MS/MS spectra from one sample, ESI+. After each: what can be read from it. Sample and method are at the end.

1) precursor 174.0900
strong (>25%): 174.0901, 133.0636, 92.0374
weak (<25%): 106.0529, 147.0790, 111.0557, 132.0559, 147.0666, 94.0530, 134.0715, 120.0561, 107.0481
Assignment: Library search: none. No formula scored well. Losses from the precursor: HCN to 147.0790. Small ions: 132.0559 C7H6N3+. Retention 6.2 min.

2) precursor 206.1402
strong (>25%): 191.1431, 206.1399 [precursor], 164.0932 [C7H10N5+ (loss of C3H6)]
weak (<25%): 122.0717 [C6H8N3+ (loss of C4H8N2)], 189.1138 [C10H13N4+ (loss of NH3)], 165.1134 [C8H13N4+ (loss of C2H3N)], 163.0981 [C8H11N4+ (loss of C2H5N)], 148.0870 [C8H10N3+ (loss of C2H6N2)], 124.0872 [C6H10N3+ (loss of C4H6N2)], 164.1174, 112.0873 [C5H10N3+ (loss of C5H6N2)], 110.0718 [C5H8N3+ (loss of C5H8N2)], 123.0919 [C7H11N2+ (loss of C3H5N3)], 95.0610 [C5H7N2+], 98.0717 [C4H8N3+], 109.0764 [C6H9N2+ (loss of C4H7N3)], 97.0765 [C5H9N2+], 83.0610 [C4H7N2+]
Assignment: Best ion formula, uncertain: C10H16N5+. Estimated probability 0.66. Retention 6.1 min.

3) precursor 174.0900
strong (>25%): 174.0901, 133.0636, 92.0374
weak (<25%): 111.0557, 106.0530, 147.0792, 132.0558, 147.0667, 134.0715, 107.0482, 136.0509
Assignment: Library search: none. No formula scored well. Losses from the precursor: HCN to 147.0792. Small ions: 134.0715 C7H8N3+, 132.0558 C7H6N3+. Retention 6.1 min.

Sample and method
Instrument: Q Exactive
This injection: run type: blank
Title: Ocean Xenobiotoc PPL Extraction Efficiency Experiment
Tags: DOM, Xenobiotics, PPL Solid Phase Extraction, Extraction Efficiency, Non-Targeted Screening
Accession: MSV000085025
